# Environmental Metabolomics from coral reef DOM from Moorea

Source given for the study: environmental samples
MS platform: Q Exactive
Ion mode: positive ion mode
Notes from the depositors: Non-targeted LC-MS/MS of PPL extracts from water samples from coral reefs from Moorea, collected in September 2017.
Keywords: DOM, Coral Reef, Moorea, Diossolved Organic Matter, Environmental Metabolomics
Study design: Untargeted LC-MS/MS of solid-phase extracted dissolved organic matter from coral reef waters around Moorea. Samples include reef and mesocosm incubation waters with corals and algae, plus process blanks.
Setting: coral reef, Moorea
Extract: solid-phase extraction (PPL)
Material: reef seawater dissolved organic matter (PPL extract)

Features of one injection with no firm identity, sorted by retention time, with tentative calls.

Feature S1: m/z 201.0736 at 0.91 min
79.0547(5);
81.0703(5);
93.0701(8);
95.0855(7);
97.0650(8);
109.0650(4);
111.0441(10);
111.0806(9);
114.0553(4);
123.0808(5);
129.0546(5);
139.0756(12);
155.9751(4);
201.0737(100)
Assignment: Small ions: 129.0546 C6H9O3+. No confident formula. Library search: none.

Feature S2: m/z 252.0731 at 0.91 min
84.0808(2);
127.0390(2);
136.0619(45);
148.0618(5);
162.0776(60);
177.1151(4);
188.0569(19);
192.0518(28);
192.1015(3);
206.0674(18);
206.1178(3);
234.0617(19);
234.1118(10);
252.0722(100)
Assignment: [M+H]+ of C9H9N5O4, probably 2-(9H-purin-6-ylamino)butanedioic acid, O=C(O)CC(Nc1ncnc2[nH]cnc12)C(=O)O. Likely class: Carboxylic acids and derivatives.
Fragment ions: m/z 252.0722 C9H10N5O4+ precursor | m/z 234.0617 C9H8N5O3+ | m/z 206.0674 C8H8N5O2+ | m/z 192.0518 C7H6N5O2+ from *C(Nc1ncnc2[nH]cnc12)C(=O)O | m/z 188.0569 C8H6N5O+ | m/z 162.0776 C7H8N5+ | m/z 148.0618 C6H6N5+ | m/z 136.0619 C5H6N5+ protonated adenine
Candidates for C9H9N5O4 [M+H]+, with the chance of each: 2-(9H-purin-6-ylamino)butanedioic acid, O=C(O)CC(Nc1ncnc2[nH]cnc12)C(=O)O: 72% | not listed: 28%

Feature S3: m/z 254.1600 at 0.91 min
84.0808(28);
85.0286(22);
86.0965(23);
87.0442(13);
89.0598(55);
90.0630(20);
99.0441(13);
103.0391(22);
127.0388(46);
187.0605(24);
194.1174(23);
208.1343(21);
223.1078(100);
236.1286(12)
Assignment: Ion formula probably C10H24NO6+. This spectrum alone may not be enough to confirm it.

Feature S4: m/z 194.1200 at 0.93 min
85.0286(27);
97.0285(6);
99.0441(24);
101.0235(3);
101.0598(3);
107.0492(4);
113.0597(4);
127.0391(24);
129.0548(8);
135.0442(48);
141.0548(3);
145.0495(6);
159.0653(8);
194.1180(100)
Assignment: No confident formula. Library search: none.

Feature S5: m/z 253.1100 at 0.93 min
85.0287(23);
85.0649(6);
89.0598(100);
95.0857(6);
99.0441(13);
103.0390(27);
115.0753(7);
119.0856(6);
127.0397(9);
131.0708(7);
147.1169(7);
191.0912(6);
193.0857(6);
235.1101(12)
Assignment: Small ions: 147.1169 C11H15+, 131.0708 C6H11O3+, 119.0856 C9H11+, 115.0753 C6H11O2+, 103.0390 C4H7O3+, 95.0857 C7H11+, 89.0598 C4H9O2+, 85.0649 C5H9O+. Possible markers: 89.0598 (polyethylene glycol unit). No confident formula. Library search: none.

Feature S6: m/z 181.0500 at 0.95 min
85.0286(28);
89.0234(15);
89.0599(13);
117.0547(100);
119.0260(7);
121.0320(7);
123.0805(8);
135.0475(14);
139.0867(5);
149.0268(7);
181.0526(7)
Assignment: Ranked ion formulas (unconfirmed): C9H9O4+, score 0.92. Under C9H9O4+: main product ions: 89.0234 C3H5O3+, 85.0286 C4H5O2+. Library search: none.

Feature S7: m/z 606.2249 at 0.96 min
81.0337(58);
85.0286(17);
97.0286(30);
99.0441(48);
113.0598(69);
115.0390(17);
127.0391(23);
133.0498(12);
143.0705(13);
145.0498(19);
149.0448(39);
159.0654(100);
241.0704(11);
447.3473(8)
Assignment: C22H40NO18+; most likely C22H36O18 as [M+NH4]+. No structure assigned.
Fragment ions: m/z 241.0704 C11H13O6+ | m/z 159.0654 C7H11O4+ | m/z 149.0448 C5H9O5+ | m/z 145.0498 C6H9O4+ | m/z 143.0705 C7H11O3+ | m/z 133.0498 C5H9O4+ | m/z 127.0391 C6H7O3+ | m/z 115.0390 C5H7O3+ | m/z 113.0598 C6H9O2+ | m/z 99.0441 C5H7O2+ | m/z 97.0286 C5H5O2+ | m/z 85.0286 C4H5O2+ | m/z 81.0337 C5H5O+

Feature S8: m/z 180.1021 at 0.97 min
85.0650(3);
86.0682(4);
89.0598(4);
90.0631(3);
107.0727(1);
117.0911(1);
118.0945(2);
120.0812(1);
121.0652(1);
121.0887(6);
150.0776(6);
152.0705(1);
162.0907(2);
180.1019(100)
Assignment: C10H14NO2+; most likely C10H13NO2 as [M+H]+. No structure assigned.
Fragment ions: m/z 180.1019 C10H14NO2+ precursor | m/z 162.0907 C10H12NO+ | m/z 152.0705 C8H10NO2+ | m/z 121.0887 C8H11N+• | m/z 121.0652 C8H9O+ | m/z 120.0812 C8H10N+ | m/z 107.0727 C7H9N+• | m/z 85.0650 C5H9O+

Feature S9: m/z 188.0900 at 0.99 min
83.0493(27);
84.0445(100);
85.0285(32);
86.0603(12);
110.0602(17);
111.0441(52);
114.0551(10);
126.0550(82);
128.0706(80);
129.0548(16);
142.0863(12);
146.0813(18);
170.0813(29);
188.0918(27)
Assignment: C8H14NO4+; most likely C8H13NO4 as [M+H]+. No structure assigned.
Fragment ions: m/z 188.0918 C8H14NO4+ precursor | m/z 170.0813 C8H12NO3+ | m/z 146.0813 C6H12NO3+ | m/z 142.0863 C7H12NO2+ | m/z 129.0548 C6H9O3+ | m/z 128.0706 C6H10NO2+ | m/z 126.0550 C6H8NO2+ | m/z 114.0551 C5H8NO2+ | m/z 111.0441 C6H7O2+ | m/z 110.0602 C6H8NO+ | m/z 86.0603 C4H8NO+ | m/z 85.0285 C4H5O2+ | m/z 84.0445 C4H6NO+ | m/z 83.0493 C5H7O+

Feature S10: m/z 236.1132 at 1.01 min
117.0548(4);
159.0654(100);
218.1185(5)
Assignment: [M+NH4]+ of C9H14O6, probably triacetin, CC(=O)OCC(COC(C)=O)OC(C)=O.
Fragment ions: m/z 159.0654 C7H11O4+ | m/z 117.0548 C5H9O3+
Candidates for C9H14O6 [M+NH4]+, with the chance of each: triacetin, CC(=O)OCC(COC(C)=O)OC(C)=O: 81% | 1,1-diacetyloxypropan-2-yl acetate, CC(=O)OC(C)C(OC(C)=O)OC(C)=O: 4% | not listed: 15%

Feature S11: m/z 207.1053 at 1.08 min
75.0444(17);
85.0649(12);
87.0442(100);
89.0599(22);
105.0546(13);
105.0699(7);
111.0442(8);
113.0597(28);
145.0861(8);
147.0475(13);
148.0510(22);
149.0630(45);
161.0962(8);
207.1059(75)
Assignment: Ion formula probably C9H19O3S+. This ion alone may not settle the call.
Fragment ions: m/z 207.1059 C9H19O3S+ precursor | m/z 149.0630 C6H13O2S+ | m/z 147.0475 C6H11O2S+ | m/z 145.0861 C7H13O3+ | m/z 113.0597 C6H9O2+ | m/z 111.0442 C6H7O2+ | m/z 105.0699 C8H9+ | m/z 105.0546 C4H9O3+ | m/z 89.0599 C4H9O2+ | m/z 87.0442 C4H7O2+ | m/z 85.0649 C5H9O+ | m/z 75.0444 C3H7O2+

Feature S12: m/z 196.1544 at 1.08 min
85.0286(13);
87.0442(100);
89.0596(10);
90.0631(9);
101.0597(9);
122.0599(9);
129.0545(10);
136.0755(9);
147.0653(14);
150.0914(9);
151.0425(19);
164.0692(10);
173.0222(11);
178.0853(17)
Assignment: C8H22NO4+; most likely C8H18O4 as [M+NH4]+. No structure assigned.
Fragment ions: m/z 101.0597 C5H9O2+ | m/z 89.0596 C4H9O2+ | m/z 87.0442 C4H7O2+ | m/z 85.0286 C4H5O2+

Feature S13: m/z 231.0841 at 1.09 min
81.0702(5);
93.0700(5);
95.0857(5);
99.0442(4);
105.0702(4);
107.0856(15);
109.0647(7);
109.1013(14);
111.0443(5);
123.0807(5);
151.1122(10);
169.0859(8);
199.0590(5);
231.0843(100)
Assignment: C8H16NaO6+; most likely C8H16O6 as [M+Na]+. No structure assigned.
Fragment ions: m/z 231.0843 C8H16NaO6+ precursor | m/z 123.0807 C8H11O+ | m/z 111.0443 C6H7O2+ | m/z 109.0647 C7H9O+ | m/z 105.0702 C8H9+ | m/z 99.0442 C5H7O2+ | m/z 95.0857 C7H11+ | m/z 93.0700 C7H9+ | m/z 81.0702 C6H9+

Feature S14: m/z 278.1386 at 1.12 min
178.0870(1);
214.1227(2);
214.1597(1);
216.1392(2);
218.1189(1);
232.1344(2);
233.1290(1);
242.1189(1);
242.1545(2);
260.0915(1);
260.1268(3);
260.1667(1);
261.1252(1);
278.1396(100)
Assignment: Ion formula C15H20NO4+; adduct and structure open.

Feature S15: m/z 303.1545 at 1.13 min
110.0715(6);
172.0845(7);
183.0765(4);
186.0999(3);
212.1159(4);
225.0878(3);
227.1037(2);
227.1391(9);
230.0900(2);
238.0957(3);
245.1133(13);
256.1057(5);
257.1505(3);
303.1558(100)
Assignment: Ion formula probably C13H23N2O6+. This scan alone may not settle the call.
Fragment ions: m/z 303.1558 C13H23N2O6+ precursor | m/z 257.1505 C12H21N2O4+ | m/z 256.1057 C11H16N2O5+• | m/z 245.1133 C10H17N2O5+ | m/z 238.0957 C11H14N2O4+• | m/z 230.0900 C9H14N2O5+• | m/z 227.1391 C11H19N2O3+ | m/z 225.0878 C10H13N2O4+ | m/z 212.1159 C10H16N2O3+• | m/z 183.0765 C8H11N2O3+

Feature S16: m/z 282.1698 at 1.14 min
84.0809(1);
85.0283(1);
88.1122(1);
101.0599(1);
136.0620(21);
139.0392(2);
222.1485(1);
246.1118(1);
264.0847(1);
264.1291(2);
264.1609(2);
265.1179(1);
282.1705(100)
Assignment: Ion formula C15H24NO4+; adduct and structure open. This scan alone may not settle the call.

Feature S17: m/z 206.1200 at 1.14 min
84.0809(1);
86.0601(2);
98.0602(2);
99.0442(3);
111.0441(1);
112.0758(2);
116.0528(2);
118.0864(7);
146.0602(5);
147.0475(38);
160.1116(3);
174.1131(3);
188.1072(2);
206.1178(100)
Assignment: C12H16NO2+; most likely C12H15NO2 as [M+H]+. No structure assigned.

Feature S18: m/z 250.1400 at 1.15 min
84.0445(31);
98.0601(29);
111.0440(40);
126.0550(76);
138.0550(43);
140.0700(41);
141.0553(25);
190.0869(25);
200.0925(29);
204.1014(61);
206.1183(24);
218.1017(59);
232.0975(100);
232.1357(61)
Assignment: Small ions: 126.0550 C6H8NO2+, 111.0440 C6H7O2+, 98.0601 C5H8NO+, 84.0445 C4H6NO+. Possible markers: 84.0445 (glutamate or glutamine fragment). No confident formula. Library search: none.

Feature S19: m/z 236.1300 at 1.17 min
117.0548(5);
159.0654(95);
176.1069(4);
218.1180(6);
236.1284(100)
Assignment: Ion formula probably C13H18NO3+.

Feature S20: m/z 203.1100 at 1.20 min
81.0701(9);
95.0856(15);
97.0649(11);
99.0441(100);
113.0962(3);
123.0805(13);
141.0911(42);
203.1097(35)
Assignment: Ion formula probably C10H19O2S+.
Fragment ions: m/z 203.1097 C10H19O2S+ precursor | m/z 141.0911 C8H13O2+ | m/z 123.0805 C8H11O+ | m/z 99.0441 C5H7O2+ | m/z 97.0649 C6H9O+ | m/z 95.0856 C7H11+ | m/z 81.0701 C6H9+

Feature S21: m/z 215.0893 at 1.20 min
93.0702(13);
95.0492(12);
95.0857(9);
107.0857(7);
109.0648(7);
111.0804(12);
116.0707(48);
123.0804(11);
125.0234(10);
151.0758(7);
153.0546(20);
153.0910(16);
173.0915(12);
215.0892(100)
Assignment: Ion formula probably C8H16NaO5+.

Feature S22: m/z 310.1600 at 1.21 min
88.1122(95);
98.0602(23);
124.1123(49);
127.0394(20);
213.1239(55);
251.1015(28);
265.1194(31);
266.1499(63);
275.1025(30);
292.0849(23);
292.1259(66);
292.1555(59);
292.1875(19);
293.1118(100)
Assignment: Small ions: 124.1123 C8H14N+, 98.0602 C5H8NO+, 88.1122 C5H14N+. No confident formula. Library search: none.

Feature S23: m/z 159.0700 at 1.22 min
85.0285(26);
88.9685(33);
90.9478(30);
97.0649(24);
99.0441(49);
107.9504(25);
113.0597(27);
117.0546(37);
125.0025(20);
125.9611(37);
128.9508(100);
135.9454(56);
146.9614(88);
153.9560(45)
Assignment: Reads as inorganic or metal-containing ion. This scan alone may not settle the call.

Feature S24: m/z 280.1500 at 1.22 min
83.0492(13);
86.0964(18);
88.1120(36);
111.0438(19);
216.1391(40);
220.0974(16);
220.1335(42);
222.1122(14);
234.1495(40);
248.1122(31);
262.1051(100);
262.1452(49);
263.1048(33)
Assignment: Small ions: 111.0438 C6H7O2+, 88.1120 C5H14N+, 86.0964 C5H12N+, 83.0492 C5H7O+. Possible markers: 86.0964 (leucine or isoleucine immonium). No confident formula. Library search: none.

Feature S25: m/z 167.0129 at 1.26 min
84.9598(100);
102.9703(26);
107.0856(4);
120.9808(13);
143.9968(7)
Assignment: Reads as inorganic or metal-containing ion.

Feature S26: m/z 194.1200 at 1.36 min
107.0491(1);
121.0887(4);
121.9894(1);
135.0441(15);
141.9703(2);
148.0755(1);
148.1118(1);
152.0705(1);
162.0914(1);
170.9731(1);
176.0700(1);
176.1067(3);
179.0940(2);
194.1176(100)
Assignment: C11H16NO2+; most likely C11H15NO2 as [M+H]+. No structure assigned.
Fragment ions: m/z 194.1176 C11H16NO2+ precursor | m/z 179.0940 C10H13NO2+• | m/z 176.1067 C11H14NO+ | m/z 162.0914 C10H12NO+ | m/z 152.0705 C8H10NO2+ | m/z 148.1118 C10H14N+ | m/z 148.0755 C9H10NO+ | m/z 135.0441 C8H7O2+ | m/z 121.0887 C8H11N+• | m/z 107.0491 C7H7O+

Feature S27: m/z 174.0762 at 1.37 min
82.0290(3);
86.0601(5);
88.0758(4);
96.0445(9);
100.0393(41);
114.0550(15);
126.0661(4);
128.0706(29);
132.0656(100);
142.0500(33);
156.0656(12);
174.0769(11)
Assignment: C7H12NO4+; most likely C7H11NO4 as [M+H]+. No structure assigned.
Fragment ions: m/z 174.0769 C7H12NO4+ precursor | m/z 156.0656 C7H10NO3+ | m/z 142.0500 C6H8NO3+ | m/z 132.0656 C5H10NO3+ | m/z 128.0706 C6H10NO2+ | m/z 114.0550 C5H8NO2+ | m/z 100.0393 C4H6NO2+ | m/z 96.0445 C5H6NO+ | m/z 86.0601 C4H8NO+

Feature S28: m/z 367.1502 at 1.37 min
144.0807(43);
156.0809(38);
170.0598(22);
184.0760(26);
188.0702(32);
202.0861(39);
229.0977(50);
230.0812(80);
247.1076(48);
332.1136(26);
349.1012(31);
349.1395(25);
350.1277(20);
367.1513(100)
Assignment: Neutral losses: H2O to 349.1395, H2O + NH3 to 332.1136. Ranked ion formulas (unconfirmed): C17H23N2O7+, score 0.92. If right, neutral C17H22N2O7, [M+H]+. Under C17H23N2O7+: fragment formulas: 349.1395 C17H21N2O6+, 332.1136 C17H18NO6+, 247.1076 C13H15N2O3+, 230.0812 C13H12NO3+, 229.0977 C13H13N2O2+, 202.0861 C12H12NO2+, 188.0702 C11H10NO2+, 184.0760 C12H10NO+, 170.0598 C11H8NO+, 156.0809 C11H10N+, 144.0807 C10H10N+. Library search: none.

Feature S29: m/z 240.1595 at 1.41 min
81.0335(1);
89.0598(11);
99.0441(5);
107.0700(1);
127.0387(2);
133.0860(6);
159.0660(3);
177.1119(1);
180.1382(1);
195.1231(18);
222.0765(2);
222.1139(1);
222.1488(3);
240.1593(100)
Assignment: Ion formula probably C13H22NO3+. This scan alone may not settle the call.
Fragment ions: m/z 240.1593 C13H22NO3+ precursor | m/z 222.1488 C13H20NO2+ | m/z 180.1382 C11H18NO+ | m/z 127.0387 C6H7O3+ | m/z 107.0700 C4H11O3+ | m/z 99.0441 C5H7O2+ | m/z 81.0335 C5H5O+
